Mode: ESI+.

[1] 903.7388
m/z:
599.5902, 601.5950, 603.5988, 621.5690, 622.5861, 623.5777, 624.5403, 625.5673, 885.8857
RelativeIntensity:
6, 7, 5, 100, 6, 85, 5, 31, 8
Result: Ion formula probably C57H100NaO6+. Likely class: Glycerolipids. This scan alone may not settle the call. tR 1644 s.
Peak assignments: 623.5777 C43H75O2+

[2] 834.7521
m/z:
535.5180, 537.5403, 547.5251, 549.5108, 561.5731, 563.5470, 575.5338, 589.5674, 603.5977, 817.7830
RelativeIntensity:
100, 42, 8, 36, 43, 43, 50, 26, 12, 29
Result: The ion is C52H100NO6+. This scan alone may not settle the call. tR 1648 s.

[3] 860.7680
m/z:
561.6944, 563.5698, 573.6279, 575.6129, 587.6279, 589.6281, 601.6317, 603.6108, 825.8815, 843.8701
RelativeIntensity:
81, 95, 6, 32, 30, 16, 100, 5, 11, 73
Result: Ion formula probably C54H102NO6+. This scan alone may not settle the call. tR 1651 s.

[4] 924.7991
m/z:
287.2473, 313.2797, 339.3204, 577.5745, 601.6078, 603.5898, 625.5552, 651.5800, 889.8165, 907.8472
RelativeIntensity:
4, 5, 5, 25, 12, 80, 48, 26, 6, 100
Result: The ion is C59H106NO6+. This scan alone may not settle the call. tR 1658 s.

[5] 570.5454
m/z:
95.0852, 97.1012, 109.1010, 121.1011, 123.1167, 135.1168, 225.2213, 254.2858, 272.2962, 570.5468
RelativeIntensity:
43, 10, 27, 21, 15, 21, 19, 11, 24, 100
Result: Fragments with one fitting formula: 135.1168 C10H15+, 123.1167 C9H15+, 121.1011 C9H13+, 109.1010 C8H13+, 97.1012 C7H13+, 95.0852 C7H11+. tR 1660 s.

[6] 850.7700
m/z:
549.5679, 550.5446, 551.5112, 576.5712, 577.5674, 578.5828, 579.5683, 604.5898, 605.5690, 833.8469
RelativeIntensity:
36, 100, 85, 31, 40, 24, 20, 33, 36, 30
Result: Ion formula probably C53H102NO6+. The selected precursor is its M+2 isotope peak. tR 1662 s.

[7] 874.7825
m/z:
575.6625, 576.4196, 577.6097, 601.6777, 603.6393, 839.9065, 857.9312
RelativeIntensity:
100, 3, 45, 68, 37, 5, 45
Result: Ion formula probably C55H104NO6+. This scan alone may not settle the call. tR 1664 s.

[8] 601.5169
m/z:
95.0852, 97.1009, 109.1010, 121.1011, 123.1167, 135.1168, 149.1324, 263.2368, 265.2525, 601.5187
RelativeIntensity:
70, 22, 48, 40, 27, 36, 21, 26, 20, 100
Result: Ion formula probably C39H69O4+. tR 1666 s.
Peak assignments: 95.0852 C7H11+ | 97.1009 C7H13+ | 109.1010 C8H13+ | 121.1011 C9H13+ | 123.1167 C9H15+ | 135.1168 C10H15+ | 149.1324 C11H17+ | 263.2368 C18H31O+ | 265.2525 C18H33O+ | 601.5187 precursor

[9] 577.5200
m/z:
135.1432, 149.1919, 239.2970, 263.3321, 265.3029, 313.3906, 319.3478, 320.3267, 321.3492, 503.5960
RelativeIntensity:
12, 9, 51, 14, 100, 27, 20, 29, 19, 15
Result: Ion formula probably C37H69O4+. This scan alone may not settle the call. tR 1668 s.

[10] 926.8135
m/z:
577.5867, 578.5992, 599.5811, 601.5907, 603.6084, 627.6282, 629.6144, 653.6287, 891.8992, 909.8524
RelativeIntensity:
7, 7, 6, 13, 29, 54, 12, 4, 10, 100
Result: The ion is C59H108NO6+. This scan alone may not settle the call. tR 1673 s.

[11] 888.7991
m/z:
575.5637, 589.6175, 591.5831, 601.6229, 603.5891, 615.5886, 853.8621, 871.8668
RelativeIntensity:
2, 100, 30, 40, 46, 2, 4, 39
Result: Ion formula probably C56H106NO6+. tR 1677 s.

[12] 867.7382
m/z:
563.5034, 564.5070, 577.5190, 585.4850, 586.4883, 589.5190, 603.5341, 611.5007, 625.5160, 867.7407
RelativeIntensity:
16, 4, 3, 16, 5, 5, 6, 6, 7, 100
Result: Ion formula probably C54H100NaO6+. tR 1679 s.
Peak assignments: 563.5034 C36H67O4+ | 577.5190 C37H69O4+ | 589.5190 C38H69O4+ | 611.5007 C38H68NaO4+ | 625.5160 C39H70NaO4+ | 867.7407 precursor

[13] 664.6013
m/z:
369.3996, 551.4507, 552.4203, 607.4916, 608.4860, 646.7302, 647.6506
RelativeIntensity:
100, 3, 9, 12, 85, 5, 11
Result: Ion formula probably C45H78NO2+. This scan alone may not settle the call. Some main peaks are unassigned, so the spectrum may be mixed. tR 1681 s.

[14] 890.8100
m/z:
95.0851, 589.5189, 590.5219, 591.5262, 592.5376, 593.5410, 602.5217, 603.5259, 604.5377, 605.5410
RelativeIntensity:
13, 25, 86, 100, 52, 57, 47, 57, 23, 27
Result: Ion formula probably C56H108NO6+. This scan alone may not settle the call. tR 1682 s.

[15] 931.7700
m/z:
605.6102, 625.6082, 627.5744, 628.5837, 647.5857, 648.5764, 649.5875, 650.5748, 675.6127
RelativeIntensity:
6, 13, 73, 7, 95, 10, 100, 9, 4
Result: The ion is C59H104NaO6+. This scan alone may not settle the call. tR 1688 s.

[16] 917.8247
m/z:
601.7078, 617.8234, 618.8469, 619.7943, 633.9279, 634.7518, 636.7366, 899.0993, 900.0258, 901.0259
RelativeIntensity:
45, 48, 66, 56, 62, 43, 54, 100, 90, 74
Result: Ion formula probably C57H109N2O6+. This scan alone may not settle the call. tR 1693 s.

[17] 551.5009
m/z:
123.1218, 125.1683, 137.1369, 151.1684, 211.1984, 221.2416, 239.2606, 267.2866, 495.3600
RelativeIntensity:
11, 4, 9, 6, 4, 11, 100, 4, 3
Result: The ion is C35H67O4+. This scan alone may not settle the call. tR 1695 s.

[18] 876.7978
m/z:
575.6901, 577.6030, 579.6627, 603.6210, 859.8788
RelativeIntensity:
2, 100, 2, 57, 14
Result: The ion is C55H106NO6+. This scan alone may not settle the call. tR 1696 s.

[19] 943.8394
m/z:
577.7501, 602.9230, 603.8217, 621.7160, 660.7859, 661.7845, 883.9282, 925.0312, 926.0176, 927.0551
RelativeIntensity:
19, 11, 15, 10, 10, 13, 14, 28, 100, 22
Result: Ion formula probably C59H111N2O6+. This ion alone may not settle the call. tR 1697 s.

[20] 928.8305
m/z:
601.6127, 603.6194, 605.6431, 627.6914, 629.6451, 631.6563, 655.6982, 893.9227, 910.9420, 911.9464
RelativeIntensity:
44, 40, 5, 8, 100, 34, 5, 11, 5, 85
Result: The ion is C59H110NO6+. This scan alone may not settle the call. tR 1698 s.

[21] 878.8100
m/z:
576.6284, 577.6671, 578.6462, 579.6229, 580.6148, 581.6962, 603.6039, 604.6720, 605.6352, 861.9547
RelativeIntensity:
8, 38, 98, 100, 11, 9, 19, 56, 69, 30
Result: Ion formula probably C55H108NO6+. This scan alone may not settle the call. tR 1700 s.

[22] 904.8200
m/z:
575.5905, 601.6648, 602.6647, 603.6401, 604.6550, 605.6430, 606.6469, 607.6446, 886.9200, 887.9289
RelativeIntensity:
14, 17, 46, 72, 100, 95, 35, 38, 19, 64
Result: Ion formula probably C57H108NO6+. The selected precursor is its M+2 isotope peak. tR 1702 s.

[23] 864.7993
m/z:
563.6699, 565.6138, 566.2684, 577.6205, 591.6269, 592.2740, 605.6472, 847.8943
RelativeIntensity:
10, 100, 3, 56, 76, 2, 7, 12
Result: The ion is C54H106NO6+. This scan alone may not settle the call. tR 1705 s.

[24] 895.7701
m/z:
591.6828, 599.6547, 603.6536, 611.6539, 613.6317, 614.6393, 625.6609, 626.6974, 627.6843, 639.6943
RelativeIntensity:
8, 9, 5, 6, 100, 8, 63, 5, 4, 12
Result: The ion is C56H104NaO6+. This scan alone may not settle the call. tR 1710 s.

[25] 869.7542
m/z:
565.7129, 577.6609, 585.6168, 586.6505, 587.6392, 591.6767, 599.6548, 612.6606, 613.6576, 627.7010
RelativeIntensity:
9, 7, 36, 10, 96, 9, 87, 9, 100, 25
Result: The ion is C54H102NaO6+. This scan alone may not settle the call. tR 1711 s.

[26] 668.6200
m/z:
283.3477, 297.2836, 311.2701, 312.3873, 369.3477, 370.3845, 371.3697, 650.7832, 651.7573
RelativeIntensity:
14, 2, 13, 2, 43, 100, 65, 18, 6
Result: Ion formula probably C41H82NO5+. This scan alone may not settle the call. tR 1713 s.

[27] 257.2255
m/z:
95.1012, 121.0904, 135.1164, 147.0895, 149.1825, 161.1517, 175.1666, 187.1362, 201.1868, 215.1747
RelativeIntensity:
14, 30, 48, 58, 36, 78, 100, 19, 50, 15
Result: The ion is C19H29+. This scan alone may not settle the call. Some main peaks are unassigned, so the spectrum may be mixed. tR 1716 s.

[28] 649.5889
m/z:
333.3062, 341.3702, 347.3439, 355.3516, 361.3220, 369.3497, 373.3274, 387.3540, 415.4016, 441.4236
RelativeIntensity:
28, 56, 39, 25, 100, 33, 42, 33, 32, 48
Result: Ion formula probably C45H77O2+. This scan alone may not settle the call. Some main peaks are unassigned, so the spectrum may be mixed. tR 1717 s.

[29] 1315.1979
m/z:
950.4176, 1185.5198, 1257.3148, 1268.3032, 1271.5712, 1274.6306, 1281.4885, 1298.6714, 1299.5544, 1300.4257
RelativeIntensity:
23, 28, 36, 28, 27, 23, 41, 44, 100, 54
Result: The ion is C90H156NO4+. This ion alone may not settle the call. Some main peaks are unassigned, so the spectrum may be mixed. tR 1721 s.

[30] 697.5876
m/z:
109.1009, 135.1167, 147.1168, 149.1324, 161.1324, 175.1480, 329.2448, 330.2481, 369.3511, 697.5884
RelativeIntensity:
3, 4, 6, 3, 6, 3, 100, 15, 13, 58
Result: Ion C47H78NaO2+, likely [M+Na]+ of C47H78O2; structure open. Likely class: Steroids and steroid derivatives. tR 1721 s.
Peak assignments: 147.1168 C11H15+ | 161.1324 C12H17+ | 329.2448 C20H34NaO2+ | 369.3511 C27H45+ | 697.5884 precursor

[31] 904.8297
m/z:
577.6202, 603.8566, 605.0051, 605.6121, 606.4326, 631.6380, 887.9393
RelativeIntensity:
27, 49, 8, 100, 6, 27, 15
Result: Ion formula probably C57H110NO6+. tR 1723 s.
Peak assignments: 631.6380 C43H83O2+

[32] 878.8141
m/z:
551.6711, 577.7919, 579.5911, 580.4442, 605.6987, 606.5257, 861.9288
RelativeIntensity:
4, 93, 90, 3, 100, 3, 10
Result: Ion formula probably C55H108NO6+. This scan alone may not settle the call. tR 1725 s.

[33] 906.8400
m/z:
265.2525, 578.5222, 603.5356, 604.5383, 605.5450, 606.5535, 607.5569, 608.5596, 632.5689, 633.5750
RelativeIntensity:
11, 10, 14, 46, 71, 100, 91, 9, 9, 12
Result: The ion is C57H110NO6+. The selected precursor is its M+2 isotope peak. tR 1725 s.

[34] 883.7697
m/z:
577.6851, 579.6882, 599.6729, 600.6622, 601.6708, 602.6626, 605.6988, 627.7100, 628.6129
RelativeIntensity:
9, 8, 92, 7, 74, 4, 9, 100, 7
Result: The ion is C55H104NaO6+. This scan alone may not settle the call. tR 1726 s.

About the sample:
Sample origin: Homo sapiens
MS platform: LTQ Velos ETD
Material: blood plasma
Method: LC-MS/MS lipidomics, positive mode
Data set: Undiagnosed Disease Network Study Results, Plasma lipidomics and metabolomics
